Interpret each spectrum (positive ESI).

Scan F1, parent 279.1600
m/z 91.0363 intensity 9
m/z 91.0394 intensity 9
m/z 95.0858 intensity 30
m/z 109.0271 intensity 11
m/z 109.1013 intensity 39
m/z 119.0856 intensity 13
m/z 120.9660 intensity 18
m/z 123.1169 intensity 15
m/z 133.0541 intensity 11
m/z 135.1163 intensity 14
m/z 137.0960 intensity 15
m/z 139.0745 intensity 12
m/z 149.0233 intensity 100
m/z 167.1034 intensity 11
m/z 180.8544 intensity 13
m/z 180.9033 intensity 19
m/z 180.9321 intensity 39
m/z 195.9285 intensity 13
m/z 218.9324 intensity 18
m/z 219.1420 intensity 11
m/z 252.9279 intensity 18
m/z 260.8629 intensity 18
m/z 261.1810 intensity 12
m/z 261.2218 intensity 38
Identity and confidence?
Ion formula C16H23O4+; adduct and structure open. A better scan would help confirm this. tR 97 s.

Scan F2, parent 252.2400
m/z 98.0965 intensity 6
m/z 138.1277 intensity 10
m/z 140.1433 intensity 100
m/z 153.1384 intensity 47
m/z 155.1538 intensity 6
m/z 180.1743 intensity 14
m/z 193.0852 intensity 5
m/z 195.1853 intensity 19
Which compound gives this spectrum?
No confident match or formula. tR 112 s.

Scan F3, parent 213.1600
m/z 95.0858 intensity 4 ann C7H11+
m/z 96.0807 intensity 4 ann C6H10N+
m/z 98.0964 intensity 36 ann C6H12N+
m/z 112.1120 intensity 29 ann C7H14N+
m/z 138.1276 intensity 20 ann C9H16N+
m/z 153.1384 intensity 76 ann C9H17N2+
m/z 177.1633 intensity 3
m/z 213.1593 intensity 100 ann C11H21N2O2+ precursor
Best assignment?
Ion C11H21N2O2+, likely [M+H]+ of C11H20N2O2; structure open. tR 124 s.

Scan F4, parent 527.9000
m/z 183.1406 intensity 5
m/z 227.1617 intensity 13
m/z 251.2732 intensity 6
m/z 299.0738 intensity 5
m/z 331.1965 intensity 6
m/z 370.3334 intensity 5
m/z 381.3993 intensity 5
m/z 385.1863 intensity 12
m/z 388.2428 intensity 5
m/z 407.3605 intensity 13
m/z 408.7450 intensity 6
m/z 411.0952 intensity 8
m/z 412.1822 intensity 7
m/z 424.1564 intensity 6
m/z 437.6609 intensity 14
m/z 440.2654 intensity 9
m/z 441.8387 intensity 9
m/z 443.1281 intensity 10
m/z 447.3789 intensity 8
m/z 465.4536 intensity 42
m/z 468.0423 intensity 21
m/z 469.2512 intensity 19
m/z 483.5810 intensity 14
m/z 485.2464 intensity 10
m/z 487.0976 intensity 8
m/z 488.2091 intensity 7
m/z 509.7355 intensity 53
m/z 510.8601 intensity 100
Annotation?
Likely inorganic or metal-containing ion. A better scan would help confirm this. tR 144 s.

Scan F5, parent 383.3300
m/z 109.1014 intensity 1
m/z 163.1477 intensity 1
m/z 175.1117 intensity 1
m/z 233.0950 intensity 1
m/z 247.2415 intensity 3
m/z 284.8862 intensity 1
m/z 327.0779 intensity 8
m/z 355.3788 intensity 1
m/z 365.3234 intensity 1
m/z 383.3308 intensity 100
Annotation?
Low-mass fragments fit 163.1477 C12H19+, 109.1014 C8H13+. tR 144 s.

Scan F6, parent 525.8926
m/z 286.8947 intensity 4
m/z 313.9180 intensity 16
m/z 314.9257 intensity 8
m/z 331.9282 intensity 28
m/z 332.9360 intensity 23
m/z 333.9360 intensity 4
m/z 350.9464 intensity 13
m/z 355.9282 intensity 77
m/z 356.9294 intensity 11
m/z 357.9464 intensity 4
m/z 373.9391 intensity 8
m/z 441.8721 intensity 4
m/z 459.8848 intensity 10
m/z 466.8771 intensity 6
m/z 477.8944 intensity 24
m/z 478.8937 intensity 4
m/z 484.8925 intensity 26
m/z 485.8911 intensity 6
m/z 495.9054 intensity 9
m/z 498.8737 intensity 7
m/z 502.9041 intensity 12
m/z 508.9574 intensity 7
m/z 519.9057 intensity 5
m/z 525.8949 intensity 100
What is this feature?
Likely inorganic or metal-containing ion. tR 148 s.

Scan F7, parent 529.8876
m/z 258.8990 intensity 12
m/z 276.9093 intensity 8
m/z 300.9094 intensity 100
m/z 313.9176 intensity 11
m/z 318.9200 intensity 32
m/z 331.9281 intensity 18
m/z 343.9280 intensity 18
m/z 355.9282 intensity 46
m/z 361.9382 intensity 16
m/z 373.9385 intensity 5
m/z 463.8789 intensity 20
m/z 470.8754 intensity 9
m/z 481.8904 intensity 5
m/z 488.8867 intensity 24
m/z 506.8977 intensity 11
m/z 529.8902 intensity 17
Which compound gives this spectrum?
Likely inorganic or metal-containing ion. tR 149 s.

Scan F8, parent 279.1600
m/z 95.0858 intensity 27 ann C7H11+
m/z 97.1033 intensity 10
m/z 109.1016 intensity 21 ann C8H13+
m/z 121.1005 intensity 18 ann C9H13+
m/z 123.1168 intensity 20 ann C9H15+
m/z 125.0595 intensity 14 ann C7H9O2+
m/z 135.1161 intensity 16 ann C10H15+
m/z 149.0235 intensity 100 ann C8H5O3+
m/z 149.0922 intensity 16
m/z 153.9596 intensity 10
m/z 157.1342 intensity 15
m/z 173.1325 intensity 17 ann C13H17+
m/z 191.0227 intensity 14
m/z 198.8956 intensity 17
m/z 219.1377 intensity 13 ann C14H19O2+
m/z 233.0757 intensity 12
m/z 261.1859 intensity 16
m/z 261.2225 intensity 29
Best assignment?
Ion C16H23O4+, likely [M+H]+ of C16H22O4; structure open. tR 158 s.

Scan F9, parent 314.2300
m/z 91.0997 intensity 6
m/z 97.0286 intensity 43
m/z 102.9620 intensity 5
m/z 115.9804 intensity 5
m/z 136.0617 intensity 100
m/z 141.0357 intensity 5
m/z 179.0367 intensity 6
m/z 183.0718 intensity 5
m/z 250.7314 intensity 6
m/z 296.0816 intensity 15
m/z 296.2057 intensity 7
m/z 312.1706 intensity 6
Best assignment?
Ion formula probably C17H32NO4+. A better scan would help confirm this. tR 164 s.

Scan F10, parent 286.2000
m/z 100.0758 intensity 7 ann C5H10NO+
m/z 100.8532 intensity 5
m/z 123.1166 intensity 47 ann C9H15+
m/z 137.0594 intensity 7 ann C8H9O2+
m/z 138.0621 intensity 13
m/z 140.1067 intensity 13 ann C8H14NO+
m/z 140.1433 intensity 19 ann C9H18N+
m/z 141.1470 intensity 6
m/z 151.0760 intensity 10 ann C9H11O2+
m/z 152.0778 intensity 9
m/z 152.1517 intensity 9
m/z 166.0945 intensity 9
m/z 168.1378 intensity 100 ann C10H18NO+
m/z 174.1481 intensity 16 ann C9H20NO2+
m/z 180.0731 intensity 8
m/z 184.0670 intensity 13
m/z 197.0798 intensity 9
m/z 198.0841 intensity 11
m/z 211.0873 intensity 6
m/z 214.7537 intensity 5
m/z 222.1585 intensity 8
m/z 224.1739 intensity 7
m/z 240.1676 intensity 58
m/z 250.1533 intensity 9
m/z 268.1632 intensity 25
What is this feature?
Ion formula C15H28NO4+; adduct and structure open. A better scan would help confirm this. tR 165 s.

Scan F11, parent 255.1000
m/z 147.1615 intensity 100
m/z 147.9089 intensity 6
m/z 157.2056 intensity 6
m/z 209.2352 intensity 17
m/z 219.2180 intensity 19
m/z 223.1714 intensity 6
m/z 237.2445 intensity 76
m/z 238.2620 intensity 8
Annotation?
Ion formula probably C8H19N2O5S+. A better scan would help confirm this. Much of the strong signal is not assigned to this ion. tR 165 s.

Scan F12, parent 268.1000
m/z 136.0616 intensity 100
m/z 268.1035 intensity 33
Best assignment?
Ion formula probably C13H18NO3S+. A better scan would help confirm this. Much of the strong signal is not assigned to this ion. tR 166 s.

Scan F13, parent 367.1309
m/z 160.0958 intensity 100 ann C7H14NO3+
m/z 208.1556 intensity 18 ann C12H20N2O+•
m/z 232.1489 intensity 5
m/z 335.2281 intensity 17
What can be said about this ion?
[M+H]+ of C17H22N2O5S; best candidate, uncertain: COC(=O)C(NC(=O)Cc1ccccc1)C1NC(C(=O)O)C(C)(C)S1. A better scan would help confirm this. tR 167 s.
Structure candidates for C17H22N2O5S [M+H]+, most likely first: COC(=O)C(NC(=O)Cc1ccccc1)C1NC(C(=O)O)C(C)(C)S1: 0.67; none of these: 0.33

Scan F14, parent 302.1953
m/z 102.0913 intensity 40 ann C5H12NO+
m/z 123.1168 intensity 11 ann C9H15+
m/z 202.1068 intensity 4 ann C9H16NO4+
m/z 302.1958 intensity 100 ann C15H28NO5+ precursor
What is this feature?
Tentatively CC1(C)CC(OC(=O)CCC(=O)O)CC(C)(C)N1CCO or a related isomer (C15H27NO5, [M+H]+). tR 167 s.
Structure candidates for C15H27NO5 [M+H]+, most likely first: CC1(C)CC(O)CC(C)(C)N1CCOC(=O)CCC(=O)O: 0.30; CC1(C)CC(OC(=O)CCC(=O)O)CC(C)(C)N1CCO: 0.30; none of these: 0.40

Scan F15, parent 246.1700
m/z 97.0649 intensity 28 ann C6H9O+
m/z 106.9235 intensity 5
m/z 109.1016 intensity 9 ann C8H13+
m/z 115.0754 intensity 100 ann C6H11O2+
m/z 142.1226 intensity 11 ann C8H16NO+
m/z 165.1267 intensity 7 ann C11H17O+
m/z 169.0856 intensity 9 ann C9H13O3+
m/z 171.1021 intensity 5 ann C9H15O3+
m/z 183.1383 intensity 5 ann C11H19O2+
m/z 190.0325 intensity 6
m/z 211.1315 intensity 12 ann C12H19O3+
m/z 228.1222 intensity 10
m/z 229.1430 intensity 17 ann C12H21O4+
m/z 231.0015 intensity 4
m/z 246.1705 intensity 62 ann C12H24NO4+ precursor
Which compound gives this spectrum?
Ion formula probably C12H24NO4+. tR 168 s.

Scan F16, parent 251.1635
m/z 107.0855 intensity 5 ann C8H11+
m/z 121.1012 intensity 6 ann C9H13+
m/z 123.0805 intensity 8 ann C8H11O+
m/z 135.0803 intensity 5 ann C9H11O+
m/z 135.1167 intensity 4 ann C10H15+
m/z 147.1168 intensity 4 ann C11H15+
m/z 149.0597 intensity 11 ann C9H9O2+
m/z 149.0960 intensity 5 ann C10H13O+
m/z 163.1117 intensity 4 ann C11H15O+
m/z 163.1481 intensity 7 ann C12H19+
m/z 165.1273 intensity 5 ann C11H17O+
m/z 177.0908 intensity 9 ann C11H13O2+
m/z 187.1480 intensity 6 ann C14H19+
m/z 191.0703 intensity 5
m/z 191.1067 intensity 4 ann C12H15O2+
m/z 191.1430 intensity 9 ann C13H19O+
m/z 205.0858 intensity 5
m/z 205.1219 intensity 5 ann C13H17O2+
m/z 205.1584 intensity 13 ann C14H21O+
m/z 207.1378 intensity 18 ann C13H19O2+
m/z 215.0705 intensity 4
m/z 223.1688 intensity 4 ann C14H23O2+
m/z 233.0804 intensity 4
m/z 233.1162 intensity 7
m/z 233.1534 intensity 20 ann C15H21O2+
m/z 234.1122 intensity 5
m/z 241.9873 intensity 16
m/z 251.1638 intensity 100 ann C15H23O3+ precursor
What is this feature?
Ion C15H23O3+, likely [M+H]+ of C15H22O3; structure open. tR 175 s.

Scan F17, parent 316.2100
m/z 97.0287 intensity 38 ann C5H5O2+
m/z 100.0759 intensity 17 ann C5H10NO+
m/z 116.0702 intensity 35 ann C5H10NO2+
m/z 123.1167 intensity 36 ann C9H15+
m/z 136.0617 intensity 100
m/z 138.1273 intensity 48 ann C9H16N+
m/z 140.1068 intensity 35 ann C8H14NO+
m/z 142.0859 intensity 20 ann C7H12NO2+
m/z 146.1177 intensity 21 ann C7H16NO2+
m/z 156.1394 intensity 16
m/z 165.0886 intensity 12
m/z 169.0863 intensity 30 ann C9H13O3+
m/z 195.1363 intensity 21
m/z 196.1462 intensity 27
m/z 198.1483 intensity 73 ann C11H20NO2+
m/z 214.0821 intensity 16 ann C10H14O5+•
m/z 214.1056 intensity 18
m/z 215.1114 intensity 14
m/z 218.1384 intensity 43 ann C10H20NO4+
m/z 226.1790 intensity 32 ann C13H24NO2+
m/z 235.1348 intensity 12
m/z 253.1425 intensity 21 ann C14H21O4+
m/z 260.1187 intensity 12
m/z 281.1405 intensity 16
m/z 287.2326 intensity 24
m/z 288.2365 intensity 21
m/z 298.2025 intensity 16 ann C16H28NO4+
m/z 299.1480 intensity 30
What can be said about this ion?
Ion formula probably C16H30NO5+. tR 176 s.
Structure candidates for C16H26O5 [M+NH4]+, most likely first: Artemether, COC1OC2OC3(C)CCC4C(C)CCC(C1C)C24OO3: 0.10; none of these: 0.90

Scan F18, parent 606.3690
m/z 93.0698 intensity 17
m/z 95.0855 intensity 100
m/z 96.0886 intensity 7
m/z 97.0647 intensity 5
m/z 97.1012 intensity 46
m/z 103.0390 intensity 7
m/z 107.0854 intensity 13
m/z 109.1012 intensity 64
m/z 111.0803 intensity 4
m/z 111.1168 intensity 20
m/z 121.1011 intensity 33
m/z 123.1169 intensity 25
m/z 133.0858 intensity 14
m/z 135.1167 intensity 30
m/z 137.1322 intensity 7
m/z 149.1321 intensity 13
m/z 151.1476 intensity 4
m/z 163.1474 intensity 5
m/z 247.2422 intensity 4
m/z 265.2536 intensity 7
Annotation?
Low-mass fragments fit 149.1321 C11H17+, 137.1322 C10H17+, 135.1167 C10H15+, 123.1169 C9H15+, 121.1011 C9H13+, 111.1168 C8H15+, 109.1012 C8H13+, 107.0854 C8H11+, 103.0390 C4H7O3+, 97.1012 C7H13+, 95.0855 C7H11+, 93.0698 C7H9+. tR 182 s.

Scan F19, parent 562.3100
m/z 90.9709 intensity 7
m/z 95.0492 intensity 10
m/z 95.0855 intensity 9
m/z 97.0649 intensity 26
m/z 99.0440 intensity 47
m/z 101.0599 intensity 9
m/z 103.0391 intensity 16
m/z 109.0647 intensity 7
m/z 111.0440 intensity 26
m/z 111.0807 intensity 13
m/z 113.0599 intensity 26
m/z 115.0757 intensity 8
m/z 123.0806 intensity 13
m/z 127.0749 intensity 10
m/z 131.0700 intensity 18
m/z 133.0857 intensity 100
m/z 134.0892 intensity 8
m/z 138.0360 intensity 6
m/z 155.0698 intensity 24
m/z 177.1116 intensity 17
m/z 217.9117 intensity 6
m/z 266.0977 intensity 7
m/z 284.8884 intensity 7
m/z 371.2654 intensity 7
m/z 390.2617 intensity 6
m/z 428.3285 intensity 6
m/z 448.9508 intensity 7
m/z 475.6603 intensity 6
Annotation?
Low-mass fragments fit 103.0391 C4H7O3+, 95.0855 C7H11+. Formula candidates: C25H50NNaO9P+, score 0.11; C27H49NO9P+, score 0.10. tR 193 s.

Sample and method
Species: Homo sapiens
Instrument: LTQ Orbitrap Velos
Material: primary human airway epithelial cells
Method: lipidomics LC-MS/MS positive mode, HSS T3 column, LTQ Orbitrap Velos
Treatment: mock infection
Time: 12 h
Title: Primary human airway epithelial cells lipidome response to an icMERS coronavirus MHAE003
